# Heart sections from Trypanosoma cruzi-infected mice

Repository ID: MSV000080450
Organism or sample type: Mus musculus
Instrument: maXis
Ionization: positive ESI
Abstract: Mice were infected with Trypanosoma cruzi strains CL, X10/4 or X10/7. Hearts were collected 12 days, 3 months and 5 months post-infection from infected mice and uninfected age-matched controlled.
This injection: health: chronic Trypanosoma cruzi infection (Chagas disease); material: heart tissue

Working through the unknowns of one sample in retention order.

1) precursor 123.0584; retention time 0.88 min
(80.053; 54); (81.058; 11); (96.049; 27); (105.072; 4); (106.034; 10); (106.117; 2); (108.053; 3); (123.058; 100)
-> Losses from the precursor: HCN to 96.049, HNCO to 80.053.

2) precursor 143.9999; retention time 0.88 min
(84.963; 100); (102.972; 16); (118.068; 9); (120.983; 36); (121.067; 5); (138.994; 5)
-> Likely inorganic or metal-containing ion. Confidence 0.80.

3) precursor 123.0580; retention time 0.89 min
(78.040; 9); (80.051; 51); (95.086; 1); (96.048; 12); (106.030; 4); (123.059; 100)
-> Losses from the precursor: HCN to 96.048, HNCO to 80.051.

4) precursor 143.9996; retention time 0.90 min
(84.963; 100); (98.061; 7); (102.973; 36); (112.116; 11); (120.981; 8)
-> Likely inorganic or metal-containing ion. Confidence 0.80.

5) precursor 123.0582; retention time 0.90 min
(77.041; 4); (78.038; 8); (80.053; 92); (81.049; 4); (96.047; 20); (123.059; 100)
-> Losses from the precursor: HCN to 96.047, HNCO to 80.053.

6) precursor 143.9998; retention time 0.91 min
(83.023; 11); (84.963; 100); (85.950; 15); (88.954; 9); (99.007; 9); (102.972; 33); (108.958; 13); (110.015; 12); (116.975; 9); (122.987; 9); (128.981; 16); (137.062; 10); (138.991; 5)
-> Likely inorganic or metal-containing ion. Confidence 0.65.

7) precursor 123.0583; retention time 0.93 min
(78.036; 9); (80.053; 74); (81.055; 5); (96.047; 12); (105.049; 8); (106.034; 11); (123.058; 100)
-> Losses from the precursor: HCN to 96.047, HNCO to 80.053, CH3NO to 78.036.

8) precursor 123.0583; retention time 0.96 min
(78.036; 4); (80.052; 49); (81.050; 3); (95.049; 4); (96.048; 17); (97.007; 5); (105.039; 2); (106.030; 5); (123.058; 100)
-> Losses from the precursor: HCN to 96.048, HNCO to 80.052.
